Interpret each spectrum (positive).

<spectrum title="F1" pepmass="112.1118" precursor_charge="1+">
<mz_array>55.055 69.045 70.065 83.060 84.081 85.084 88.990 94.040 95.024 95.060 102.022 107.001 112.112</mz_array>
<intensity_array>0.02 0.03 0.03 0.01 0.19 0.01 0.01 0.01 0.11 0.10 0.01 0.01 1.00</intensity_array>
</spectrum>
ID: The ion is C7H14N+. Possibly formed in the source. Eluted at 0.2 min.

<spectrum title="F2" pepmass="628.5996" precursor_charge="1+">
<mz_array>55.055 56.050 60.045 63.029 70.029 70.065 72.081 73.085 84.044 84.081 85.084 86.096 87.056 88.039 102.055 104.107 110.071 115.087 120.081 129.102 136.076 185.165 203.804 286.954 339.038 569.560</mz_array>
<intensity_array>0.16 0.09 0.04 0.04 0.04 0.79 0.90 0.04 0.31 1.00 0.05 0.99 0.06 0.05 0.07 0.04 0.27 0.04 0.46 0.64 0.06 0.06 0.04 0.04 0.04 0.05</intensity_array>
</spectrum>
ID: Formula candidates: C42H78NO2+ 0.52. By mass alone: 136.076 C8H10NO+, 120.081 C8H10N+, 102.055 C4H8NO2+, 88.039 C3H6NO2+, 86.096 C5H12N+, 84.081 C5H10N+, 84.044 C4H6NO+, 72.081 C4H10N+, 70.065 C4H8N+, 56.050 C3H6N+, 55.055 C4H7+. Often a marker: 120.081 (phenylalanine immonium), 86.096 (leucine or isoleucine immonium), 84.081 (lysine or pipecolate immonium); isomers are possible. Eluted at 3.6 min.

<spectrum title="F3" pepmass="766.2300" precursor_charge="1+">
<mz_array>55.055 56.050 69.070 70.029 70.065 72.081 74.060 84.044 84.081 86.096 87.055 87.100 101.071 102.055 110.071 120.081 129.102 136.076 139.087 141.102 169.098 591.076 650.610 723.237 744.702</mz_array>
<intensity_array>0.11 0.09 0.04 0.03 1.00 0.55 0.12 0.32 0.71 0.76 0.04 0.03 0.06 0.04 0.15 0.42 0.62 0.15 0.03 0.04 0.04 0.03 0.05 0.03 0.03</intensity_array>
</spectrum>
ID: By mass alone: 136.076 C8H10NO+, 129.102 C6H13N2O+, 120.081 C8H10N+, 110.071 C5H8N3+, 101.071 C4H9N2O+, 86.096 C5H12N+, 84.081 C5H10N+, 84.044 C4H6NO+, 74.060 C3H8NO+, 72.081 C4H10N+, 70.065 C4H8N+, 56.050 C3H6N+, 55.055 C4H7+. Often a marker: 120.081 (phenylalanine immonium), 86.096 (leucine or isoleucine immonium), 84.081 (lysine or pipecolate immonium); isomers are possible. Eluted at 4.1 min.

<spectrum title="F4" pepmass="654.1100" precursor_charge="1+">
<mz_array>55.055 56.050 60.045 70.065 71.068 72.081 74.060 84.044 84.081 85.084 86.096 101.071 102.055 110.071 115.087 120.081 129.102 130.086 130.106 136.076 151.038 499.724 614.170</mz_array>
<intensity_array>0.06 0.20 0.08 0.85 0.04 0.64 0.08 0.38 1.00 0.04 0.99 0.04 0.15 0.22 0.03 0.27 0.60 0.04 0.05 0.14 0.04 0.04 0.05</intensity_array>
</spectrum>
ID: By mass alone: 136.076 C8H10NO+, 129.102 C6H13N2O+, 120.081 C8H10N+, 110.071 C5H8N3+, 102.055 C4H8NO2+, 86.096 C5H12N+, 84.081 C5H10N+, 84.044 C4H6NO+, 74.060 C3H8NO+, 72.081 C4H10N+, 70.065 C4H8N+, 60.045 C2H6NO+, 56.050 C3H6N+, 55.055 C4H7+. Often a marker: 120.081 (phenylalanine immonium), 110.071 (histidine immonium), 86.096 (leucine or isoleucine immonium); isomers are possible. Eluted at 4.3 min.

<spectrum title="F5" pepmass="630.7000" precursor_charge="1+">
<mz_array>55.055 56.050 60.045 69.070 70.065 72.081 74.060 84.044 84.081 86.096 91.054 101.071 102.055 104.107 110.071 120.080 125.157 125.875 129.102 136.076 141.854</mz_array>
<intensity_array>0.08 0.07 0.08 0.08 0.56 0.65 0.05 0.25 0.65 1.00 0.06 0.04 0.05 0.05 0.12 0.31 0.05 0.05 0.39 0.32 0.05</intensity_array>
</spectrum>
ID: By mass alone: 136.076 C8H10NO+, 120.080 C8H10N+, 110.071 C5H8N3+, 104.107 C5H14NO+, 102.055 C4H8NO2+, 91.054 C7H7+, 86.096 C5H12N+, 84.081 C5H10N+, 84.044 C4H6NO+, 72.081 C4H10N+, 70.065 C4H8N+, 69.070 C5H9+, 60.045 C2H6NO+, 56.050 C3H6N+, 55.055 C4H7+. Often a marker: 136.076 (tyrosine immonium), 120.080 (phenylalanine immonium), 86.096 (leucine or isoleucine immonium); isomers are possible. Eluted at 4.4 min.

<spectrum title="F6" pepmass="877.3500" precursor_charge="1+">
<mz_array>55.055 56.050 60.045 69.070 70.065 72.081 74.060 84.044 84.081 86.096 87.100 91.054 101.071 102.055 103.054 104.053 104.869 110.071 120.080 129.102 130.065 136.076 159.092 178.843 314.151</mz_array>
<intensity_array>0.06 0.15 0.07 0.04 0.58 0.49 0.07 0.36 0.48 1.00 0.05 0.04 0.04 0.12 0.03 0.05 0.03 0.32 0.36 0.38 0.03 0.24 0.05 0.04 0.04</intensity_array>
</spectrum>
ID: By mass alone: 159.092 C10H11N2+, 136.076 C8H10NO+, 120.080 C8H10N+, 110.071 C5H8N3+, 102.055 C4H8NO2+, 86.096 C5H12N+, 84.081 C5H10N+, 84.044 C4H6NO+, 74.060 C3H8NO+, 72.081 C4H10N+, 70.065 C4H8N+, 60.045 C2H6NO+, 56.050 C3H6N+, 55.055 C4H7+. Often a marker: 136.076 (tyrosine immonium), 120.080 (phenylalanine immonium), 110.071 (histidine immonium); isomers are possible. Eluted at 4.9 min.

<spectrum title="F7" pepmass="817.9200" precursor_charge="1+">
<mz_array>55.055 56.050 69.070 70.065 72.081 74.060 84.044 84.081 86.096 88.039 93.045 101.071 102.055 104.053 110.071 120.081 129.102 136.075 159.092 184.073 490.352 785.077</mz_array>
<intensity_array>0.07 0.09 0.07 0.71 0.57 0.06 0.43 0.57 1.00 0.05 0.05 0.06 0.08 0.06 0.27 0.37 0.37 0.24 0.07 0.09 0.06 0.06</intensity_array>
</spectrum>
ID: By mass alone: 159.092 C10H11N2+, 136.075 C8H10NO+, 129.102 C6H13N2O+, 120.081 C8H10N+, 110.071 C5H8N3+, 102.055 C4H8NO2+, 101.071 C4H9N2O+, 88.039 C3H6NO2+, 86.096 C5H12N+, 84.081 C5H10N+, 84.044 C4H6NO+, 74.060 C3H8NO+, 72.081 C4H10N+, 70.065 C4H8N+, 69.070 C5H9+, 56.050 C3H6N+, 55.055 C4H7+. Often a marker: 136.075 (tyrosine immonium), 120.081 (phenylalanine immonium), 110.071 (histidine immonium); isomers are possible. Eluted at 5.0 min.

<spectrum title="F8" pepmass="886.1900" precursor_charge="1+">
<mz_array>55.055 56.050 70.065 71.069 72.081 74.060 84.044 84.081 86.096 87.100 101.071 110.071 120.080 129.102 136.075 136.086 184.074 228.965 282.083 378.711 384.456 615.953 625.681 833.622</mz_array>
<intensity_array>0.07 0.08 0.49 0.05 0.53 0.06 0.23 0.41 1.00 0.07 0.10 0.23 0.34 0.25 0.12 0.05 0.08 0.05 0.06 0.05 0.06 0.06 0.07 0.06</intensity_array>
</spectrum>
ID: By mass alone: 136.075 C8H10NO+, 129.102 C6H13N2O+, 120.080 C8H10N+, 110.071 C5H8N3+, 101.071 C4H9N2O+, 86.096 C5H12N+, 84.081 C5H10N+, 84.044 C4H6NO+, 74.060 C3H8NO+, 72.081 C4H10N+, 70.065 C4H8N+, 56.050 C3H6N+, 55.055 C4H7+. Often a marker: 120.080 (phenylalanine immonium), 110.071 (histidine immonium), 84.081 (lysine or pipecolate immonium); isomers are possible. Eluted at 5.5 min.

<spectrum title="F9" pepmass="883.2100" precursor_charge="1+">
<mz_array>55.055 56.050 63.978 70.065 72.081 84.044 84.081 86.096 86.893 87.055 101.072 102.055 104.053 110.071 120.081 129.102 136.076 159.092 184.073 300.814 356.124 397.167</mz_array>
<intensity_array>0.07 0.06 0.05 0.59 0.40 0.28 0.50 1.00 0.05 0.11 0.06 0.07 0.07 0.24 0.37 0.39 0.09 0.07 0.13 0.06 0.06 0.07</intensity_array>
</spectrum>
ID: By mass alone: 159.092 C10H11N2+, 136.076 C8H10NO+, 129.102 C6H13N2O+, 120.081 C8H10N+, 110.071 C5H8N3+, 102.055 C4H8NO2+, 87.055 C3H7N2O+, 86.096 C5H12N+, 84.081 C5H10N+, 84.044 C4H6NO+, 72.081 C4H10N+, 70.065 C4H8N+, 56.050 C3H6N+, 55.055 C4H7+. Often a marker: 120.081 (phenylalanine immonium), 110.071 (histidine immonium), 84.081 (lysine or pipecolate immonium); isomers are possible. Eluted at 5.6 min.

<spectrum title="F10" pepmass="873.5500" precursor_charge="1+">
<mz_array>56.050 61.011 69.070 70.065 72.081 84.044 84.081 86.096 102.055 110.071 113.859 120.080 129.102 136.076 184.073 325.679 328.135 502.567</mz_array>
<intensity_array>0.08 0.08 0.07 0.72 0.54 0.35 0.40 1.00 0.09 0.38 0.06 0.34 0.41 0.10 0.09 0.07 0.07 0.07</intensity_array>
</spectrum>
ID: By mass alone: 136.076 C8H10NO+, 129.102 C6H13N2O+, 120.080 C8H10N+, 110.071 C5H8N3+, 102.055 C4H8NO2+, 86.096 C5H12N+, 84.081 C5H10N+, 84.044 C4H6NO+, 72.081 C4H10N+, 70.065 C4H8N+, 69.070 C5H9+, 56.050 C3H6N+. Often a marker: 120.080 (phenylalanine immonium), 110.071 (histidine immonium), 84.081 (lysine or pipecolate immonium); isomers are possible. Eluted at 5.7 min.

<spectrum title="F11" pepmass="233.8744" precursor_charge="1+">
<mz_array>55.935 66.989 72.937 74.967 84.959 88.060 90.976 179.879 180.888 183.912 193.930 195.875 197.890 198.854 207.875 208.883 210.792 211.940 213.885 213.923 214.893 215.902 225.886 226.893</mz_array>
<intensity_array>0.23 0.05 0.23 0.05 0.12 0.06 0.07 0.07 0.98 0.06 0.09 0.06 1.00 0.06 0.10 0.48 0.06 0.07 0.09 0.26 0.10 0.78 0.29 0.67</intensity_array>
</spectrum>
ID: Likely inorganic or metal-containing ion. (p = 0.80). Eluted at 12.3 min.

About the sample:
Sample origin: Mus musculus
Mass spectrometer: Q Exactive
Study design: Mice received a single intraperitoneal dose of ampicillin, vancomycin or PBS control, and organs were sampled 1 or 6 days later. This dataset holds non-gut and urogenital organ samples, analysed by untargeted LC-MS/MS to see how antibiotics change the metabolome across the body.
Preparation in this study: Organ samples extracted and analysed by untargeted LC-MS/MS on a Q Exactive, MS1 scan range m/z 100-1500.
Sex: female
Material: thymus
Project: ABX 3D Mouse Plates 22-28
